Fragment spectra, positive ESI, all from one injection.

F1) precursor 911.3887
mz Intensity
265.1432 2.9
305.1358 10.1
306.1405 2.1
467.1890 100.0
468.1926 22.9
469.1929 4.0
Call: Ion formula probably C42H64NaO20+. Estimated probability 0.89. Retention time: 99 s.
Annotated peaks: 467.1890: C21H32NaO10+; 305.1358: C15H22NaO5+

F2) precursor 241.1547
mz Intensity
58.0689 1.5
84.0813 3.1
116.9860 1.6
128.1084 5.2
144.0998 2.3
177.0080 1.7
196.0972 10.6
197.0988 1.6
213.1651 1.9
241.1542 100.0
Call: Ion formula probably C12H21N2O3+. A better scan would help confirm this. Retention time: 25 s.

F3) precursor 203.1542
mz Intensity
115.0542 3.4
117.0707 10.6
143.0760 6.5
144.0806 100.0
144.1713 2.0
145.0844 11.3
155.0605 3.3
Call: Ion formula probably C13H19N2+. This spectrum alone may not be enough to confirm it. Estimated probability 0.73. Retention time: 102 s.
Possible structures for C13H19N2 [M]+ (probability): 23% N,N,N-trimethyltryptamine, C[N+](C)(C)CCc1c[nH]c2ccccc12; 77% none of these
Annotated peaks: 144.0806: C10H10N+; 117.0707: C9H9+

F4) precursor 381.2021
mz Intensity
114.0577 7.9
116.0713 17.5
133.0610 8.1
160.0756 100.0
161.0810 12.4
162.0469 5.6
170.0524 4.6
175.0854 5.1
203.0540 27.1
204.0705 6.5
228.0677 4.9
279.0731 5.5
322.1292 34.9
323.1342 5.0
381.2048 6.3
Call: Ion C19H29N2O6+, likely [M+H]+ of C19H28N2O6; structure open. Estimated probability 0.71. Retention time: 26 s.
Possible structures (probability): 16% C[N+](C)(C)CCc1c[nH]c2ccc(OC3OC(CO)C(O)C(O)C3O)cc12 as [M]+; 14% CCN(C)CCc1c[nH]c2ccc(OC3OC(CO)C(O)C(O)C3O)cc12 as [M+H]+; 5% CC(C)NCCc1c[nH]c2ccc(OC3OC(CO)C(O)C(O)C3O)cc12 as [M+H]+ (in silico); 4% CCN(C)CCc1c[nH]c2cc(OC3OC(CO)C(O)C(O)C3O)ccc12 as [M+H]+; 61% none of these
Annotated peaks: 381.2048: C19H29N2O6+ precursor; 322.1292: C16H20NO6+; 203.0540: C8H11O6+; 160.0756: C10H10NO+; 133.0610: C4H9N2O3+; 116.0713: C5H10NO2+

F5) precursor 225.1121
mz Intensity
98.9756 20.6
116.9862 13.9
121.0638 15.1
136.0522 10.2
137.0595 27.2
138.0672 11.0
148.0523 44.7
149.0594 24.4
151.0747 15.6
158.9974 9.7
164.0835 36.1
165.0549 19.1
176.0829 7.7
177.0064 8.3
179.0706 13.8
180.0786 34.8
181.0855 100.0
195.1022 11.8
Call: Ion C12H17O4+, likely [M+H]+ of C12H16O4; structure open. Estimated probability 0.72. Retention time: 168 s.
Possible structures for C12H16O4 [M+H]+ (probability): 13% 3-(3,4,5-trimethoxyphenyl)propanal, COc1cc(CCC=O)cc(OC)c1OC; 87% none of these
Annotated peaks: 195.1022: C11H15O3+; 181.0855: C10H13O3+; 180.0786: C10H12O3+•; 179.0706: C10H11O3+; 165.0549: C9H9O3+; 164.0835: C10H12O2+•; 151.0747: C9H11O2+; 149.0594: C9H9O2+; 148.0523: C9H8O2+•; 138.0672: C8H10O2+•; 137.0595: C8H9O2+; 136.0522: C8H8O2+•; 121.0638: C8H9O+

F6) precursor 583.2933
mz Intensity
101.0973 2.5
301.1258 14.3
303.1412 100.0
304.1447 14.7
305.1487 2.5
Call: No annotation. Retention time: 44 s.

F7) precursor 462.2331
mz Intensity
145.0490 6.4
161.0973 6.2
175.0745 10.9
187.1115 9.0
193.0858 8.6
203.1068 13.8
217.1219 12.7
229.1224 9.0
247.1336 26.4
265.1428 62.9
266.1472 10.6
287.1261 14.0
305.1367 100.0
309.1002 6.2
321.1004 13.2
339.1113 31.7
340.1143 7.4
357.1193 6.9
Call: Ion C21H36NO10+, likely [M+NH4]+ of C21H32O10; structure open. Some main peaks are unassigned, so the spectrum may be mixed. Retention time: 98 s.

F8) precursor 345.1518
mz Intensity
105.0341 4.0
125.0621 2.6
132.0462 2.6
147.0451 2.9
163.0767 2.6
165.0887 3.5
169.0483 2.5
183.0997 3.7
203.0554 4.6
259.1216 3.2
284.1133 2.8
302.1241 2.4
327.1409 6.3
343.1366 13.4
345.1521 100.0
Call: Ion C14H26NaO8+, likely [M+Na]+ of C14H26O8; structure open. Retention time: 59 s.

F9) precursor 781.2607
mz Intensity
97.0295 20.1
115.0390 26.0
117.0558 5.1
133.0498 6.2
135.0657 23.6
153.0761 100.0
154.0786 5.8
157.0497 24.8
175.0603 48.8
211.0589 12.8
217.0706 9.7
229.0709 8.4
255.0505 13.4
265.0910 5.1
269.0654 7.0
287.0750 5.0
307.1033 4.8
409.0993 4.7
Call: Ion formula probably C29H49O24+. Estimated probability 0.55. Retention time: 27 s.
Annotated peaks: 287.0750: C12H15O8+; 269.0654: C12H13O7+; 265.0910: C10H17O8+; 255.0505: C11H11O7+; 229.0709: C10H13O6+; 217.0706: C9H13O6+; 175.0603: C7H11O5+; 157.0497: C7H9O4+; 153.0761: C5H13O5+; 135.0657: C5H11O4+; 133.0498: C5H9O4+; 115.0390: C5H7O3+

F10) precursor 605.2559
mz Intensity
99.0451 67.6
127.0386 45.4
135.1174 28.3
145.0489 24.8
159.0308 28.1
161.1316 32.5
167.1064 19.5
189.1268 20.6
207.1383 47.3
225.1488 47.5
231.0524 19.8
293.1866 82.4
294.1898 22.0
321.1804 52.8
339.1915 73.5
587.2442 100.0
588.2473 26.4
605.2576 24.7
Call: Losses from the precursor: H2O to 587.2442. By mass alone: 127.0386 C6H7O3+. Retention time: 174 s.

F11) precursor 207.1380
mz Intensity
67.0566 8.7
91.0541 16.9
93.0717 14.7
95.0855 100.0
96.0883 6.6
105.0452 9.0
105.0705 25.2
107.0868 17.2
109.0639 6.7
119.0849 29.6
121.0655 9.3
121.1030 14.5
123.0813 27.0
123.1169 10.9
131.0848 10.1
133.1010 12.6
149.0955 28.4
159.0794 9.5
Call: Ion C13H19O2+, likely [M+H]+ of C13H18O2; structure open. Estimated probability 0.81. Retention time: 192 s.
Possible structures for C13H18O2 [M+H]+ (probability): 6% 4-Oxo-b-ionone, CC(=O)C=CC1=C(C)C(=O)CCC1(C)C; 4% 3,5,5-trimethyl-4-[(E)-3-oxobut-1-enyl]cyclohex-3-en-1-one, CC(=O)C=CC1=C(C)CC(=O)CC1(C)C; 90% none of these
Annotated peaks: 159.0794: C11H11O+; 149.0955: C10H13O+; 133.1010: C10H13+; 131.0848: C10H11+; 123.1169: C9H15+; 123.0813: C8H11O+; 121.0655: C8H9O+; 119.0849: C9H11+; 109.0639: C7H9O+; 105.0705: C8H9+; 95.0855: C7H11+; 91.0541: C7H7+

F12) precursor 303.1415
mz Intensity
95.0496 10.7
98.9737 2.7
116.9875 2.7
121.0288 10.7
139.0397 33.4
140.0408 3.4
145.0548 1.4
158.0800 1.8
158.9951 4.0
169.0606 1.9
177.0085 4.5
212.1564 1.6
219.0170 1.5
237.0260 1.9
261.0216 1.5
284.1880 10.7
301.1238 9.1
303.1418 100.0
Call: By mass alone: 169.0606 C7H9N2O3+, 95.0496 C6H7O+. Retention time: 45 s.

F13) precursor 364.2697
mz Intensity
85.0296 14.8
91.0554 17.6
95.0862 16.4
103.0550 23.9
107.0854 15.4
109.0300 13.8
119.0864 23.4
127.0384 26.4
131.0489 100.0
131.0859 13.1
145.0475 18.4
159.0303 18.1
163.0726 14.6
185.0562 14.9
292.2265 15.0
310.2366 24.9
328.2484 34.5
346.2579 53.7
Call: Ion C18H38NO6+, likely [M+H]+ of C18H37NO6; structure open. Estimated probability 0.79. Retention time: 186 s.
Possible structures for C18H37NO6 [M+H]+ (probability): 32% OCCCC(O)CCCCCCCCC(O)C1NC(CO)C(O)C1O; 13% OCCCC(O)C(O)CCCCCCCCC1NC(CO)C(O)C1O; 11% N-dodecyl-2,3,4,5,6-pentahydroxyhexanamide, CCCCCCCCCCCCNC(=O)C(O)C(O)C(O)C(O)CO; 44% none of these
Annotated peaks: 346.2579: C18H36NO5+; 328.2484: C18H34NO4+; 310.2366: C18H32NO3+; 292.2265: C18H30NO2+; 131.0859: C10H11+; 131.0489: C9H7O+; 127.0384: C6H7O3+; 119.0864: C9H11+; 107.0854: C8H11+; 103.0550: C8H7+; 95.0862: C7H11+

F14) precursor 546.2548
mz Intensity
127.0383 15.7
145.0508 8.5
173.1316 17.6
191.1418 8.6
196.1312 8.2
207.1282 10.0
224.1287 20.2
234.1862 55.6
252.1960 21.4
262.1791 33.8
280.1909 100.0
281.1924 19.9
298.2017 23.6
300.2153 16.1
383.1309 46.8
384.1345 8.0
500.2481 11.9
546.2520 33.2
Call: Losses from the precursor: CH2O2 to 500.2481. By mass alone: 145.0508 C7H5N4+. Retention time: 199 s.

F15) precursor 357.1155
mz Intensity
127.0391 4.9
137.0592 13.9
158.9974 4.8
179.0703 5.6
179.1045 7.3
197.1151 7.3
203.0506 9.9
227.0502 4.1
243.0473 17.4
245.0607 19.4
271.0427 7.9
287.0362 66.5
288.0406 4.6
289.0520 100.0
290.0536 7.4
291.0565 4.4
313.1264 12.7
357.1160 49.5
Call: Ion C14H22NaO9+, likely [M+Na]+ of C14H22O9; structure open. Estimated probability 0.83. Retention time: 190 s.
Possible structures for C14H22O9 [M+Na]+ (probability): 9% C=CC(C)(C)OC1OC(COC(=O)CC(=O)O)C(O)C(O)C1O (in silico); 3% CC(C)=CCOC1OC(COC(=O)CC(=O)O)C(O)C(O)C1O (in silico); 88% none of these
Annotated peaks: 357.1160: C14H22NaO9+ precursor; 313.1264: C13H22NaO7+; 289.0520: C9H14NaO9+; 287.0362: C9H12NaO9+; 271.0427: C9H12NaO8+; 243.0473: C8H12NaO7+; 197.1151: C9H18NaO3+; 179.1045: C9H16NaO2+; 179.0703: C10H11O3+; 137.0592: C8H9O2+; 127.0391: C6H7O3+

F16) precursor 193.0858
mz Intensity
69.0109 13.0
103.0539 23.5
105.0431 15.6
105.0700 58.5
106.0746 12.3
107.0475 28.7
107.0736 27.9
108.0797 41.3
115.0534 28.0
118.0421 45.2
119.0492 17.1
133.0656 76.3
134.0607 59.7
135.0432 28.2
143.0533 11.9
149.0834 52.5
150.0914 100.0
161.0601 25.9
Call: Ion formula C11H13O3+; adduct and structure open. Retention time: 163 s.

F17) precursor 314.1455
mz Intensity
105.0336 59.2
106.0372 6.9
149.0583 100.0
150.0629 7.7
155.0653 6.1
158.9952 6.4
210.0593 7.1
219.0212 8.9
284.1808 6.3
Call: Not annotated. Retention time: 112 s.

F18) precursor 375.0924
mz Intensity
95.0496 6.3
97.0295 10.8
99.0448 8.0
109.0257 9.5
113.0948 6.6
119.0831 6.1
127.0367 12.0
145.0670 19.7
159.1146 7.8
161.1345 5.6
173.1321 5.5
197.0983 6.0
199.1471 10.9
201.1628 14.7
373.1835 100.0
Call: Ion formula C15H19O11+; adduct and structure open. This ion alone may not settle the call. Some main peaks are unassigned, so the spectrum may be mixed. Retention time: 200 s.

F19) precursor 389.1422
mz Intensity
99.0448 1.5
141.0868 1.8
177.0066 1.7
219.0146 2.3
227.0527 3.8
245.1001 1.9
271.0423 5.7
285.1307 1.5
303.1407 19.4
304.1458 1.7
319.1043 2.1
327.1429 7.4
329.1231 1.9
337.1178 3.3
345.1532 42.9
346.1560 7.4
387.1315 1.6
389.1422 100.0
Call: Ion C15H26NaO10+, likely [M+Na]+ of C15H26O10; structure open. Retention time: 168 s.

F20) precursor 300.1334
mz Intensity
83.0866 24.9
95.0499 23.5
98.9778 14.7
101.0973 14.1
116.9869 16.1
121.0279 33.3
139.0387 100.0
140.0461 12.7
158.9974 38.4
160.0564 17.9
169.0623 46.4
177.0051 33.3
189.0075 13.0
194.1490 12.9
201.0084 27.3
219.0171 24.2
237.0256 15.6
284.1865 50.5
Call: By mass alone: 139.0387 C7H7O3+, 121.0279 C7H5O2+. Retention time: 46 s.

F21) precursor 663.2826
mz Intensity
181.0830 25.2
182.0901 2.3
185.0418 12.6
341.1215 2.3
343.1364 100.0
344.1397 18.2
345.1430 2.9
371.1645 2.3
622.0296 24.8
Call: Unassigned. Retention time: 121 s.

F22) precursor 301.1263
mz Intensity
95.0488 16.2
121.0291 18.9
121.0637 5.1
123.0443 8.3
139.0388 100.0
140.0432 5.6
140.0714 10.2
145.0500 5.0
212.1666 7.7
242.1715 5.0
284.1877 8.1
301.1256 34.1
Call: By mass alone: 139.0388 C7H7O3+, 123.0443 C7H7O2+, 95.0488 C6H7O+. Retention time: 42 s.

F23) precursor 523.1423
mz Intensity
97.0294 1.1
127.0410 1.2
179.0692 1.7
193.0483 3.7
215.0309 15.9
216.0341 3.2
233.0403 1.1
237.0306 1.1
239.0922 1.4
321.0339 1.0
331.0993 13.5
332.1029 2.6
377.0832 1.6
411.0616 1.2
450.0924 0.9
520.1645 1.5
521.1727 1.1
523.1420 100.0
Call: [M+Na]+ of C22H28O13; probably COc1cc2ccc(=O)oc2cc1OC1OC(COC2OC(C)C(O)C(O)C2O)C(O)C(O)C1O or a near isomer. Estimated probability 0.73. Retention time: 184 s.
Annotated peaks: 523.1420: C22H28NaO13+ precursor; 377.0832: C16H18NaO9+; 331.0993: C12H20NaO9+; 239.0922: C12H15O5+; 215.0309: C10H8NaO4+; 179.0692: C10H11O3+

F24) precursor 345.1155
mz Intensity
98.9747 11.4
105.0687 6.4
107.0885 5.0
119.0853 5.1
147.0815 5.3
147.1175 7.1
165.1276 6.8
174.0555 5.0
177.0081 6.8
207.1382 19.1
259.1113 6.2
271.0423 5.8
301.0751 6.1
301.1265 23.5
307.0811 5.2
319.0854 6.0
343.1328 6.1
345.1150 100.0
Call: Losses from the precursor: CO2 to 301.1265. By mass alone: 165.1276 C11H17O+, 119.0853 C9H11+. Tentative formulas, best first: C19H21O4S+ (score 0.24, explains 42%). Retention time: 196 s.

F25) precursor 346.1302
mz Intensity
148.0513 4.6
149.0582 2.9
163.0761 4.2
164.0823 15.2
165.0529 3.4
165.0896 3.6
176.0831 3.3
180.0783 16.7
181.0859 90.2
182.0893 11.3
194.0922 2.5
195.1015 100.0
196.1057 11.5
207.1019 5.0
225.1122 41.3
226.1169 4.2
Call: Ion formula probably C15H24NO6S+. Estimated probability 0.61. Retention time: 177 s.
Annotated peaks: 225.1122: C12H17O4+; 207.1019: C12H15O3+; 195.1015: C11H15O3+; 181.0859: C10H13O3+; 180.0783: C10H12O3+•; 164.0823: C10H12O2+•; 163.0761: C10H11O2+

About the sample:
Source given for the study: food metagenome
Instrument: maXis
Preparation in this study: Standard ethanol extraction; C18 reversed-phase UHPLC; Bruker maXis Impact Q-TOF, positive polarity LC-MS/MS.
Material: lemon peel
Extract: ethanol
Method: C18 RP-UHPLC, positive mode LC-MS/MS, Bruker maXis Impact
Title: GFOP - Food - Plate2 fruit vegetable
